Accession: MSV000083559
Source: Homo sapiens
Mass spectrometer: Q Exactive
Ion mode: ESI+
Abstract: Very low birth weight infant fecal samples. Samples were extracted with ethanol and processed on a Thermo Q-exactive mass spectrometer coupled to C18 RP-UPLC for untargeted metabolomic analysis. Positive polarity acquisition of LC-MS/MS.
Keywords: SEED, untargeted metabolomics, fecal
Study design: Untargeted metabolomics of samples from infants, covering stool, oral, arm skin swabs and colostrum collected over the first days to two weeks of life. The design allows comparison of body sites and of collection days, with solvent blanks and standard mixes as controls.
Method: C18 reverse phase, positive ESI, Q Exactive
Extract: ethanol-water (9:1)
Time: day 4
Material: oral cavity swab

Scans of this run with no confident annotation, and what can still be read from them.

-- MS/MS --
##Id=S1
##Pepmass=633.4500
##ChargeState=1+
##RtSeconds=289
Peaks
57.070=15 (C4H9+)
71.086=24 (C5H11+)
87.044=13 (C4H7O2+)
89.060=42 (C4H9O2+)
95.086=16 (C7H11+)
107.085=15 (C8H11+)
109.101=15 (C8H13+)
121.101=11
123.080=11
125.096=14
133.086=21
133.101=11
317.173=25
633.456=100 (precursor)
C32H66NaO10+; most likely C32H66O10 as [M+Na]+. No structure assigned. Another ion of the same compound would help confirm this.

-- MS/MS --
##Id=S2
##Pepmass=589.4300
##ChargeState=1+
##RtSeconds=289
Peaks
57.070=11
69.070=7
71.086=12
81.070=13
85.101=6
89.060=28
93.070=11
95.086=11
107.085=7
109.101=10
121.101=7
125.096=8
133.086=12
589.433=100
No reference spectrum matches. Formula candidates: C32H61O9+ 0.46. Fragments with one fitting formula: 109.101 C8H13+, 107.085 C8H11+, 95.086 C7H11+, 93.070 C7H9+, 89.060 C4H9O2+, 85.101 C6H13+, 81.070 C6H9+, 71.086 C5H11+, 69.070 C5H9+, 57.070 C4H9+. Possible markers: 89.060 (polyethylene glycol unit).

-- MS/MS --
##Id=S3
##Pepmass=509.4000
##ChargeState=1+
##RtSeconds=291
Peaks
57.070=51 (C4H9+)
71.086=57 (C5H11+)
81.070=29 (C6H9+)
85.101=41 (C6H13+)
89.060=100
93.070=22 (C7H9+)
95.085=34 (C7H11+)
103.039=35 (C4H7O3+)
107.085=38 (C8H11+)
109.101=38 (C8H13+)
121.101=25
125.096=27
127.112=24 (C8H15O+)
133.086=65
C27H57O8+; most likely C27H56O8 as [M+H]+. No structure assigned. This scan alone may not settle the call.
Chance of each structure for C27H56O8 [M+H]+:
  CCCCCCCCCCCCCOCCOCCOCCOCCOCCOCCOCCO (0.25)
  CC(C)CCCCCCCCCCOCCOCCOCCOCCOCCOCCOCCO (0.07)
  not listed (0.68)

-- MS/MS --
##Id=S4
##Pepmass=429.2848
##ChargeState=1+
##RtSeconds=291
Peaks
71.049=50 (C4H7O+)
81.070=5 (C6H9+)
95.085=5 (C7H11+)
107.085=7 (C8H11+)
125.096=27
135.080=6
151.075=27 (C9H11O2+)
179.070=39 (C10H11O3+)
197.081=30 (C10H13O4+)
207.065=9 (C11H11O4+)
225.076=100 (C11H13O5+)
226.079=12
243.086=8 (C11H15O6+)
253.143=8 (C14H21O4+)
C23H41O7+; most likely C23H40O7 as [M+H]+. No structure assigned.

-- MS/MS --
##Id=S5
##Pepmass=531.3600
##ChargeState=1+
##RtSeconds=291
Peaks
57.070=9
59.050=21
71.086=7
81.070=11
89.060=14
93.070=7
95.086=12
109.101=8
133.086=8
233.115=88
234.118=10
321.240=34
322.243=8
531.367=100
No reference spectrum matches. Formula: undetermined. Fragments with one fitting formula: 109.101 C8H13+, 95.086 C7H11+, 93.070 C7H9+, 89.060 C4H9O2+, 81.070 C6H9+, 71.086 C5H11+, 59.050 C3H7O+, 57.070 C4H9+. Possible markers: 89.060 (polyethylene glycol unit).

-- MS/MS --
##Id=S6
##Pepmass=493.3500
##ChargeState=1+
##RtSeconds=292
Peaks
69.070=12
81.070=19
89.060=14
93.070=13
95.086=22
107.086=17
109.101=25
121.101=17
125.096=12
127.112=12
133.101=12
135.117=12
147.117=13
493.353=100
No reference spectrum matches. Formula candidates: C29H49O6+ 0.41. Fragments with one fitting formula: 147.117 C11H15+, 135.117 C10H15+, 109.101 C8H13+, 107.086 C8H11+, 95.086 C7H11+, 93.070 C7H9+, 89.060 C4H9O2+, 81.070 C6H9+, 69.070 C5H9+. Possible markers: 89.060 (polyethylene glycol unit).

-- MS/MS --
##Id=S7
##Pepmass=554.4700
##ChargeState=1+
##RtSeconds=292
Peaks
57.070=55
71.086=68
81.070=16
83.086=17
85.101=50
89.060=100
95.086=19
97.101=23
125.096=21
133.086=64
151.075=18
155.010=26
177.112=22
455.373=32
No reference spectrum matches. Formula: undetermined. Fragments with one fitting formula: 97.101 C7H13+, 95.086 C7H11+, 89.060 C4H9O2+, 85.101 C6H13+, 83.086 C6H11+, 81.070 C6H9+, 71.086 C5H11+, 57.070 C4H9+. Possible markers: 89.060 (polyethylene glycol unit).

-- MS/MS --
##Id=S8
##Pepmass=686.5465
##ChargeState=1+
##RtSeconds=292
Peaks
57.070=39 (C4H9+)
71.086=45 (C5H11+)
73.029=24 (C3H5O2+)
73.065=8 (C4H9O+)
83.086=6 (C6H11+)
85.101=37 (C6H13+)
87.044=11 (C4H7O2+)
89.060=100 (C4H9O2+)
95.086=7 (C7H11+)
97.101=6 (C7H13+)
117.091=10 (C6H13O2+)
133.086=66
177.112=19 (C8H17O4+)
447.348=8
[M+NH4]+ of C35H72O11; a weak lead is CCCCCCCCCCCCCCCOCCOCCOCCOCCOCCOCCOCCOCCOCCOCCO or something close to it. Likely class: Organooxygen compounds.
Chance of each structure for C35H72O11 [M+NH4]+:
  CCCCCCCCCCCCCCCOCCOCCOCCOCCOCCOCCOCCOCCOCCOCCO (0.40)
  not listed (0.60)

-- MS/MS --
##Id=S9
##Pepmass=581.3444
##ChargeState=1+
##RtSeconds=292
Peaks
57.070=34 (C4H9+)
71.086=30 (C5H11+)
81.070=24 (C6H9+)
83.086=26 (C6H11+)
95.086=32 (C7H11+)
97.101=63 (C7H13+)
109.101=20 (C8H13+)
125.096=73
153.091=39 (C9H13O2+)
155.010=27 (C3H8O5P+)
189.112=53 (C9H17O4+)
227.128=62 (C12H19O4+)
483.368=100 (C28H51O6+ loss of H3PO4)
484.372=31
Probably PA 25:1;O2, C28H53O10P, as [M+H]+.

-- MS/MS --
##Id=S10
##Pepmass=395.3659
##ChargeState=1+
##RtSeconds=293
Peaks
57.070=48 (C4H9+)
69.070=29 (C5H9+)
71.086=100 (C5H11+)
81.070=70 (C6H9+)
89.060=98
95.085=43 (C7H11+)
99.080=47
133.086=46
133.101=37
145.101=57 (C11H13+)
147.117=33 (C11H15+)
159.117=45 (C12H15+)
195.123=68
395.367=66 (precursor)
Tentative composition C29H47+.

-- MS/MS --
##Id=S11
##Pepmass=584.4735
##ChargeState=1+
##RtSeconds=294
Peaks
57.070=28 (C4H9+)
71.086=34 (C5H11+)
73.065=5 (C4H9O+)
85.101=23 (C6H13+)
87.044=5 (C4H7O2+)
89.060=100 (C4H9O2+)
117.091=5 (C6H13O2+)
133.086=58
177.112=18 (C8H17O4+)
371.228=7 (C16H35O9+)
[M+NH4]+ of C30H62O9; a weak lead is CCCCCCCCCCCCCCOCCOCCOCCOCCOCCOCCOCCOCCO or something close to it. Likely class: Organooxygen compounds.
Chance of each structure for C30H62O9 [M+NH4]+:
  CCCCCCCCCCCCCCOCCOCCOCCOCCOCCOCCOCCOCCO (0.51)
  not listed (0.49)

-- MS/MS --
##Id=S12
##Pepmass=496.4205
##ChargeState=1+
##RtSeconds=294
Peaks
57.070=29 (C4H9+)
71.086=34 (C5H11+)
85.101=23 (C6H13+)
89.060=100
133.086=54
177.112=16
283.175=15 (C12H27O7+)
479.394=10 (C26H55O7+ loss of NH3)
[M+NH4]+ of C26H54O7; a weak lead is 3,6,9,12,15,18-Hexaoxadotriacontan-1-ol, CCCCCCCCCCCCCCOCCOCCOCCOCCOCCOCCO or something close to it. Likely class: Organooxygen compounds.
Chance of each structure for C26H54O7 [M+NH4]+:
  3,6,9,12,15,18-Hexaoxadotriacontan-1-ol, CCCCCCCCCCCCCCOCCOCCOCCOCCOCCOCCO (0.58)
  not listed (0.42)

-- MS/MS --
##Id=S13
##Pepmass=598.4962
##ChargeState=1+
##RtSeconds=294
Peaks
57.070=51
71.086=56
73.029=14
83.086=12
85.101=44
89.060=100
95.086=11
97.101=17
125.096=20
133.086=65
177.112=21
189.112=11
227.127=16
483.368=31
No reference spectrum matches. Formula: undetermined. Fragments with one fitting formula: 97.101 C7H13+, 95.086 C7H11+, 89.060 C4H9O2+, 85.101 C6H13+, 83.086 C6H11+, 73.029 C3H5O2+, 71.086 C5H11+, 57.070 C4H9+. Possible markers: 89.060 (polyethylene glycol unit).

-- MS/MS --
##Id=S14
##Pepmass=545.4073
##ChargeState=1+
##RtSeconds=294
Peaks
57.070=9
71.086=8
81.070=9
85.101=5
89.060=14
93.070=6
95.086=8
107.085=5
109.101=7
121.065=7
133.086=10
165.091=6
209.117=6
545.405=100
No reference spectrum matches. Formula candidates: C30H57O8+ 0.15. Fragments with one fitting formula: 109.101 C8H13+, 107.085 C8H11+, 95.086 C7H11+, 93.070 C7H9+, 89.060 C4H9O2+, 85.101 C6H13+, 81.070 C6H9+, 71.086 C5H11+, 57.070 C4H9+. Possible markers: 89.060 (polyethylene glycol unit).

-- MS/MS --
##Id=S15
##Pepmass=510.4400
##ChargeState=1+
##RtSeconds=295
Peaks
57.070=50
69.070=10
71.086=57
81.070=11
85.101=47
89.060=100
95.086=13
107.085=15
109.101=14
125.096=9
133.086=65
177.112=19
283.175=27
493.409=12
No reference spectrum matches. Formula: undetermined. Fragments with one fitting formula: 109.101 C8H13+, 107.085 C8H11+, 95.086 C7H11+, 89.060 C4H9O2+, 85.101 C6H13+, 81.070 C6H9+, 71.086 C5H11+, 69.070 C5H9+, 57.070 C4H9+. Possible markers: 89.060 (polyethylene glycol unit).

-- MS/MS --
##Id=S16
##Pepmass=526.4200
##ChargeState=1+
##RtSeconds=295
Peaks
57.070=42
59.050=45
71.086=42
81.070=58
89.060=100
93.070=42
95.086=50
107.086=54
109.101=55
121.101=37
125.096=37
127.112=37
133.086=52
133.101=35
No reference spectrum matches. Formula: undetermined. Fragments with one fitting formula: 109.101 C8H13+, 107.086 C8H11+, 95.086 C7H11+, 93.070 C7H9+, 89.060 C4H9O2+, 81.070 C6H9+, 71.086 C5H11+, 59.050 C3H7O+, 57.070 C4H9+. Possible markers: 89.060 (polyethylene glycol unit).

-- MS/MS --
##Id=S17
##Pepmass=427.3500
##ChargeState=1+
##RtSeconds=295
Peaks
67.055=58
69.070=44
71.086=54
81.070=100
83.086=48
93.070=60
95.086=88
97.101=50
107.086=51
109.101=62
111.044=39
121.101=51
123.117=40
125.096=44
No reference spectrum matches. Formula candidates: C24H47N2O4+ 0.78. Top candidate: [M+H]+ of C24H46N2O4. If C24H47N2O4+: fragments: 123.117 C9H15+, 111.044 C6H7O2+, 109.101 C8H13+, 107.086 C8H11+, 97.101 C7H13+, 95.086 C7H11+, 93.070 C7H9+, 83.086 C6H11+, 81.070 C6H9+, 71.086 C5H11+, 69.070 C5H9+, 67.055 C5H7+.

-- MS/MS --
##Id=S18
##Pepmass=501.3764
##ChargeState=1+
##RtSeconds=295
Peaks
57.070=8 (C4H9+)
71.086=7 (C5H11+)
81.070=7 (C6H9+)
83.086=7 (C6H11+)
89.060=10
121.065=8 (C8H9O+)
125.096=9
133.086=8
189.112=6 (C9H17O4+)
227.128=11 (C12H19O4+)
245.138=13 (C12H21O5+)
315.180=7 (C14H28NaO6+)
467.336=10
501.377=100 (precursor)
[M+Na]+ of C26H54O7; a weak lead is 3,6,9,12,15,18-Hexaoxadotriacontan-1-ol, CCCCCCCCCCCCCCOCCOCCOCCOCCOCCOCCO or something close to it. Likely class: Organooxygen compounds. Another ion of the same compound would help confirm this.

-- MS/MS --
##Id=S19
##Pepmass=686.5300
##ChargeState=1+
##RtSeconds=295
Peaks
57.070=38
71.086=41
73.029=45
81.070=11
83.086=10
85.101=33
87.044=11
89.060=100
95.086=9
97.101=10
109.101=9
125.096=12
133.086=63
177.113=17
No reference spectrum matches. Formula: undetermined. Fragments with one fitting formula: 109.101 C8H13+, 97.101 C7H13+, 95.086 C7H11+, 89.060 C4H9O2+, 87.044 C4H7O2+, 85.101 C6H13+, 83.086 C6H11+, 81.070 C6H9+, 73.029 C3H5O2+, 71.086 C5H11+, 57.070 C4H9+. Possible markers: 89.060 (polyethylene glycol unit).

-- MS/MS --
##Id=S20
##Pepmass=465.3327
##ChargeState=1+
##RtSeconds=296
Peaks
57.070=33 (C4H9+)
69.070=4 (C5H9+)
71.086=38 (C5H11+)
73.029=6 (C3H5O2+)
85.101=31 (C6H13+)
89.060=62
95.085=5 (C7H11+)
103.039=4 (C4H7O3+)
109.101=4 (C8H13+)
133.086=40
177.112=8
239.149=28
449.384=17
465.332=100 (precursor)
Tentative composition C29H46NaO3+. Another ion of the same compound would help confirm this.

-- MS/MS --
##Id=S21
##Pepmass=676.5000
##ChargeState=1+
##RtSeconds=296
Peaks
57.070=29 (C4H9+)
71.086=25 (C5H11+)
85.101=18 (C6H13+)
87.044=20 (C4H7O2+)
89.060=100
107.085=6 (C8H11+)
121.065=22 (C8H9O+)
133.086=60
135.081=6
147.081=9 (C10H11O+)
165.091=14 (C10H13O2+)
177.112=16
289.253=14 (C20H33O+)
333.279=20 (C22H37O2+)
[M+NH4]+ of C36H66O10; a weak lead is CCCCCCCCCCCCc1ccc(OCCOCCOCCOCCOCCOCCOCCOCCOCCO)cc1 or something close to it. Likely class: Phenol ethers.
Chance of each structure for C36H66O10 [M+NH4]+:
  CCCCCCCCCCCCc1ccc(OCCOCCOCCOCCOCCOCCOCCOCCOCCO)cc1 (0.31)
  not listed (0.69)

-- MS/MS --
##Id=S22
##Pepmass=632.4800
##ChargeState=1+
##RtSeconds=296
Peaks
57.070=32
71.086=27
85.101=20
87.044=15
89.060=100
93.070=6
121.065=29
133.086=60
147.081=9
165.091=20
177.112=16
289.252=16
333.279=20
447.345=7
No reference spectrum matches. Formula: undetermined. Fragments with one fitting formula: 93.070 C7H9+, 89.060 C4H9O2+, 87.044 C4H7O2+, 85.101 C6H13+, 71.086 C5H11+, 57.070 C4H9+. Possible markers: 89.060 (polyethylene glycol unit).

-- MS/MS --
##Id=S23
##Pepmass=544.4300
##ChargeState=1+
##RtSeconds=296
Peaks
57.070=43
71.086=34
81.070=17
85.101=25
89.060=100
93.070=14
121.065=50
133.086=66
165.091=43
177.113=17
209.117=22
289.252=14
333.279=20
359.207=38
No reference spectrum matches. Formula candidates: C29H58N3O6+ 0.20. Fragments with one fitting formula: 93.070 C7H9+, 89.060 C4H9O2+, 85.101 C6H13+, 81.070 C6H9+, 71.086 C5H11+, 57.070 C4H9+. Possible markers: 89.060 (polyethylene glycol unit).

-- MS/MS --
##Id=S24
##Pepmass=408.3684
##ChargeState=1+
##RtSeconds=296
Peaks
57.070=31 (C4H9+)
71.086=37 (C5H11+)
85.101=23 (C6H13+)
89.060=100
90.063=4
107.070=8 (C4H11O3+)
133.086=49
151.097=7 (C6H15O4+)
177.112=11
195.123=62 (C8H19O5+)
196.126=5
391.342=21 (C22H47O5+ loss of NH3)
392.345=6
[M+NH4]+ of C22H46O5; a weak lead is 2-[2-[2-(2-tetradecoxyethoxy)ethoxy]ethoxy]ethanol, CCCCCCCCCCCCCCOCCOCCOCCOCCO or something close to it. Likely class: Organooxygen compounds.
Chance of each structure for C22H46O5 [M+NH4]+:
  2-[2-[2-(2-tetradecoxyethoxy)ethoxy]ethoxy]ethanol, CCCCCCCCCCCCCCOCCOCCOCCOCCO (0.69)
  not listed (0.31)

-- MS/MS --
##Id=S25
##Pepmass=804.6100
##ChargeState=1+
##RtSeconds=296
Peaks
57.070=23 (C4H9+)
71.086=24 (C5H11+)
73.065=9 (C4H9O+)
83.086=4 (C6H11+)
85.101=17 (C6H13+)
87.044=12 (C4H7O2+)
89.060=100 (C4H9O2+)
97.101=5 (C7H13+)
117.091=9 (C6H13O2+)
133.086=46
177.112=13 (C8H17O4+)
447.347=5
[M+NH4]+ of C40H82O14; a weak lead is CCCCCCCCCCCCCCOCCOCCOCCOCCOCCOCCOCCOCCOCCOCCOCCOCCOCCO or something close to it. Likely class: Organooxygen compounds.
Chance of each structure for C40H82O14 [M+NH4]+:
  CCCCCCCCCCCCCCOCCOCCOCCOCCOCCOCCOCCOCCOCCOCCOCCOCCOCCO (0.52)
  not listed (0.48)

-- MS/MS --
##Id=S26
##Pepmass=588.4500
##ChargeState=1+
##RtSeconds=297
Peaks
57.070=30 (C4H9+)
71.086=28 (C5H11+)
85.101=18 (C6H13+)
87.044=9 (C4H7O2+)
89.060=100
121.065=34 (C8H9O+)
133.086=60
165.091=23 (C10H13O2+)
177.112=13
209.117=9 (C12H17O3+)
289.252=14 (C20H33O+)
317.172=25
333.278=18
403.233=11 (C20H35O8+)
[M+NH4]+ of C32H58O8; a weak lead is CCCCCCCCCCCCc1ccc(OCCOCCOCCOCCOCCOCCOCCO)cc1 or something close to it.
Chance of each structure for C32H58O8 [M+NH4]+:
  CCCCCCCCCCCCc1ccc(OCCOCCOCCOCCOCCOCCOCCO)cc1 (0.09)
  CCCCCCCCCCC(C)c1ccc(OCCOCCOCCOCCOCCOCCOCCO)cc1 (in silico) (0.03)
  not listed (0.88)

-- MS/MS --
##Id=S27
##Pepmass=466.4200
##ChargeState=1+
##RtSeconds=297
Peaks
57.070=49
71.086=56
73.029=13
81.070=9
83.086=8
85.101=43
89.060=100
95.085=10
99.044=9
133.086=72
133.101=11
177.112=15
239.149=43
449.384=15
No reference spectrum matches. Formula: undetermined. Fragments with one fitting formula: 95.085 C7H11+, 89.060 C4H9O2+, 85.101 C6H13+, 83.086 C6H11+, 81.070 C6H9+, 73.029 C3H5O2+, 71.086 C5H11+, 57.070 C4H9+. Possible markers: 89.060 (polyethylene glycol unit).

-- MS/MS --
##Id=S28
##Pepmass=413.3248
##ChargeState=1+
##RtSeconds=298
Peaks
57.070=13 (C4H9+)
71.086=13 (C5H11+)
81.070=8 (C6H9+)
85.101=9 (C6H13+)
89.060=9
93.070=9 (C7H9+)
95.086=11 (C7H11+)
107.085=6 (C8H11+)
109.101=8 (C8H13+)
121.065=14 (C8H9O+)
125.096=9
165.091=12 (C10H13O2+)
227.128=23 (C12H19O4+)
413.325=100 (precursor)
Tentative composition C24H45O5+. Another ion of the same compound would help confirm this.

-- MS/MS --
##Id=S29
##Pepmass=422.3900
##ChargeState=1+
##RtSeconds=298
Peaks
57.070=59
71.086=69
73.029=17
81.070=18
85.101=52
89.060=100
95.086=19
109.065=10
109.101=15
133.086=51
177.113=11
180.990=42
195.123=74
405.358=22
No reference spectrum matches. Formula: undetermined. Fragments with one fitting formula: 109.101 C8H13+, 95.086 C7H11+, 89.060 C4H9O2+, 85.101 C6H13+, 81.070 C6H9+, 73.029 C3H5O2+, 71.086 C5H11+, 57.070 C4H9+. Possible markers: 89.060 (polyethylene glycol unit).
